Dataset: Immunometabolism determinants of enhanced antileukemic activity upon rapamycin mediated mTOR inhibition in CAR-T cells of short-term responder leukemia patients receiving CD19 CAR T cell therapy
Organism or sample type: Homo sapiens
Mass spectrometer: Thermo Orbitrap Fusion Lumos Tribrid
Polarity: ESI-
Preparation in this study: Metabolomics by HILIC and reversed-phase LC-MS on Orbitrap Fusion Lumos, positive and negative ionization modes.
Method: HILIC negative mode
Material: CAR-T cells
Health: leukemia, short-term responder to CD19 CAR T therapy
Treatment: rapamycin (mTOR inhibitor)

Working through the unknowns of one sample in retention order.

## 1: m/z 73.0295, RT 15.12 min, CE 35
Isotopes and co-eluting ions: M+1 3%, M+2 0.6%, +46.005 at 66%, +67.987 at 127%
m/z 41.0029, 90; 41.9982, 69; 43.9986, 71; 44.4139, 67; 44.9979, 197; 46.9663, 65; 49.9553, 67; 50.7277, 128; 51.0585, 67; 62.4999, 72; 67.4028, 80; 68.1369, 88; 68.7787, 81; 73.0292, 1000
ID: Ion formula C3H5O2-; adduct and structure open. A better scan would help confirm this.

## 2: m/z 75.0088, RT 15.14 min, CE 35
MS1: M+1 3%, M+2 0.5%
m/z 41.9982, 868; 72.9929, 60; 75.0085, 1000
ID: Ion C2H3O3-, likely [M-H]- of C2H4O3; structure open.

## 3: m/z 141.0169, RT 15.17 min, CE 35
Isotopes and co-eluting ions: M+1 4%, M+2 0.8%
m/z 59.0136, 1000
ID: Reads as salt cluster ion (C4H6O4Na-). Estimated probability 0.97.

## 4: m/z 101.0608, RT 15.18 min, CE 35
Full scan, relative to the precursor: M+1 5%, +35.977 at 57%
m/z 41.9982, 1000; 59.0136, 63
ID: Best ion formula, uncertain: C5H9O2-. Some main peaks are unassigned, so the spectrum may be mixed.

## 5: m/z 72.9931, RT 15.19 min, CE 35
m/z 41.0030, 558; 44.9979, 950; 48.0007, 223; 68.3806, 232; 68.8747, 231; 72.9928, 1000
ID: Ion formula C2HO3-; adduct and structure open. Possibly formed in the source. The spectrum may be mixed.

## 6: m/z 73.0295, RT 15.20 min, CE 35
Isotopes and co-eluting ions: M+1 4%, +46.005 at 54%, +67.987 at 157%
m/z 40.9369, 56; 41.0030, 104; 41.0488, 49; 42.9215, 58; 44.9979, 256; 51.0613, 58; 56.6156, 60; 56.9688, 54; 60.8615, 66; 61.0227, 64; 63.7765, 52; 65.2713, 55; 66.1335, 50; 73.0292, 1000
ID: Ion formula C3H5O2-; adduct and structure open. Possibly formed in the source.

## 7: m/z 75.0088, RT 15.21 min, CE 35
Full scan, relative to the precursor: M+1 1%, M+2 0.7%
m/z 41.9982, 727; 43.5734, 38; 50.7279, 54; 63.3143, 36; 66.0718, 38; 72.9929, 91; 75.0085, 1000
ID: Ion formula C2H3O3-; adduct and structure open.

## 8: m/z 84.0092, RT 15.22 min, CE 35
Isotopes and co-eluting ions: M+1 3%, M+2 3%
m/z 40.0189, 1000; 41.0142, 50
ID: [M-H]- of C3H3NO2; best candidate, uncertain: Cyanoacetic acid, N#CCC(=O)O. Likely class: Carboxylic acids and derivatives. Estimated probability 0.61.
Annotated peaks: 40.0189 C2H2N-
Ranked candidates for C3H3NO2 [M-H]-: Cyanoacetic acid, N#CCC(=O)O, p=61%; 1H-azirine-2-carboxylic acid, O=C(O)C1=CN1, p=18%; none of these, p=21%

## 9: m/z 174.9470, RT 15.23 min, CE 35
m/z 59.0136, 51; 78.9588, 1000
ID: Reads as inorganic or metal-containing ion. A better scan would help confirm this. Estimated probability 0.78.

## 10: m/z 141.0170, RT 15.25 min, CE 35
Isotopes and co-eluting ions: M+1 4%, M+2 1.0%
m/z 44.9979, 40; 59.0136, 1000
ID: Reads as salt cluster ion (C4H6O4Na-). Estimated probability 0.97.

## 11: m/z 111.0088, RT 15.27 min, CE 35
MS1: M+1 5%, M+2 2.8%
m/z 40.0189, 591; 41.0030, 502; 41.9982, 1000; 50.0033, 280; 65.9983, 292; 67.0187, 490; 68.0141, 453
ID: Ion formula C5H3O3-; adduct and structure open. A better scan would help confirm this. Some main peaks are unassigned, so the spectrum may be mixed.

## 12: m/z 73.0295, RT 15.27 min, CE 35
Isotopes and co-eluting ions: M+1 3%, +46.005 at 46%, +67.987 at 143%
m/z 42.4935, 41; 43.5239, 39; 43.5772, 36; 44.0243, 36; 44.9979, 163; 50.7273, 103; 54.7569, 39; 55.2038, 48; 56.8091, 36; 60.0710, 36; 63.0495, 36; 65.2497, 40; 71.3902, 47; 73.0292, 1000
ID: Ion formula C3H5O2-; adduct and structure open. Possibly formed in the source.

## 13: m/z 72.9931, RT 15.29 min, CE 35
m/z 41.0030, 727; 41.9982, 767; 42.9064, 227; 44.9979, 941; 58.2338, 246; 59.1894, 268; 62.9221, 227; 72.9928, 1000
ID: Ion formula C2HO3-; adduct and structure open. The spectrum may be mixed.

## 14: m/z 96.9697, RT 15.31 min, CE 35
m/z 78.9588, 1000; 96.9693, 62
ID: Reads as inorganic or metal-containing ion. Estimated probability 0.65.

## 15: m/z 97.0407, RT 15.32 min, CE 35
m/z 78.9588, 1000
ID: Best ion formula, uncertain: C4H5N2O-. Some main peaks are unassigned, so the spectrum may be mixed. The spectrum may be mixed.

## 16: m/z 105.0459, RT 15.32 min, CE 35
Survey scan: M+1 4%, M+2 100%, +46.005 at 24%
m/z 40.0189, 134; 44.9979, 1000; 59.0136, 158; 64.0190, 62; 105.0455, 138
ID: Best ion formula, uncertain: C6H5N2-. This ion alone may not settle the call. Some main peaks are unassigned, so the spectrum may be mixed.

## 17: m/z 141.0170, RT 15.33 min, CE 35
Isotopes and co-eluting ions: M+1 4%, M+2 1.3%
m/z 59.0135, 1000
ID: Best ion formula, uncertain: C4H6NaO4-. This ion alone may not settle the call. Estimated probability 0.88.
Annotated peaks: 59.0135 C2H3O2-

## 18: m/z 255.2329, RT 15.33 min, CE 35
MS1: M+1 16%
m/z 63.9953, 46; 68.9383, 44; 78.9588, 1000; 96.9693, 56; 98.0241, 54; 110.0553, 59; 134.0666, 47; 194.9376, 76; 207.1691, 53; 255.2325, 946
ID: Best ion formula, uncertain: C16H31O2-. Some main peaks are unassigned, so the spectrum may be mixed.

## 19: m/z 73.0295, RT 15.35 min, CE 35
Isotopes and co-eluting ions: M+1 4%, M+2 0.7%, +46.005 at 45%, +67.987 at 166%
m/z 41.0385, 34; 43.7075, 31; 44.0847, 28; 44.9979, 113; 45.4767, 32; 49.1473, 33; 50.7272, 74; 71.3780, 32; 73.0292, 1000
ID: Ion formula C3H5O2-; adduct and structure open. Possibly formed in the source.

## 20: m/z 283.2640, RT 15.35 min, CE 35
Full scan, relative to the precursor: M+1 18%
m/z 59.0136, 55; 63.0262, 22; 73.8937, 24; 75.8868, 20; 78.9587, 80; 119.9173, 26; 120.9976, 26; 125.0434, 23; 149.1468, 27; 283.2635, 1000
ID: Best ion formula, uncertain: C18H35O2-. A better scan would help confirm this.

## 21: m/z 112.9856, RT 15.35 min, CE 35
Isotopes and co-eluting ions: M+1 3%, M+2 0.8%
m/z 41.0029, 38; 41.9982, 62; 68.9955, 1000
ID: Tentatively Trifluoroacetic acid, O=C(O)C(F)(F)F or a related isomer (C2HF3O2, [M-H]-). Likely class: Carboxylic acids and derivatives. Estimated probability 0.52.
Annotated peaks: 68.9955 CF3-
Ranked candidates for C2HF3O2 [M-H]-: Trifluoroacetic acid, O=C(O)C(F)(F)F, p=49%; none of these, p=51%

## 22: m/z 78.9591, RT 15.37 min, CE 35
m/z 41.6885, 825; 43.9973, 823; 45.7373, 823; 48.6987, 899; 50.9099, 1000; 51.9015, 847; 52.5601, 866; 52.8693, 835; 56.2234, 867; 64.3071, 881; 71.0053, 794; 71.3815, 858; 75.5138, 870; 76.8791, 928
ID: Reads as inorganic or metal-containing ion. Estimated probability 0.65.

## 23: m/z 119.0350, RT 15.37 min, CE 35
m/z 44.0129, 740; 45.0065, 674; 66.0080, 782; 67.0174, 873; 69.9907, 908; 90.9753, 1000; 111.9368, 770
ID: Best ion formula, uncertain: C4H7O4-. Some main peaks are unassigned, so the spectrum may be mixed.

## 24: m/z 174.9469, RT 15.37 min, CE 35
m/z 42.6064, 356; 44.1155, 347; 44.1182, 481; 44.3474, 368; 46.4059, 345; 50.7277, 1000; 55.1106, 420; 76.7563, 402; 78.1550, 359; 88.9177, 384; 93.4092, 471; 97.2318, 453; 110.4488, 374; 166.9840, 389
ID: Reads as inorganic or metal-containing ion. A better scan would help confirm this. Estimated probability 0.78.

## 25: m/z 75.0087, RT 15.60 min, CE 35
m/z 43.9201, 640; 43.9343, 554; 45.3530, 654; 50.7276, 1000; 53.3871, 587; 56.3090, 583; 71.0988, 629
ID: Ion formula C2H3O3-; adduct and structure open. Some main peaks are unassigned, so the spectrum may be mixed.

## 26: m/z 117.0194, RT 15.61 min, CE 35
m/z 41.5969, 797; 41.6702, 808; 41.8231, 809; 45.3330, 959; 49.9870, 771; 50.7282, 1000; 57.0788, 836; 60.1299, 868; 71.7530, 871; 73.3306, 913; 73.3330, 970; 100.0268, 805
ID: Ion formula C4H5O4-; adduct and structure open. Some main peaks are unassigned, so the spectrum may be mixed.

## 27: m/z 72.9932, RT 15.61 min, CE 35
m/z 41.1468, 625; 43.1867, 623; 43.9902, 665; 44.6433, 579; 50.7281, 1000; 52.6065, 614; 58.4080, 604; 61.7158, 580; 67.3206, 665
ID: Ion formula C2HO3-; adduct and structure open. This ion alone may not settle the call. Some main peaks are unassigned, so the spectrum may be mixed.
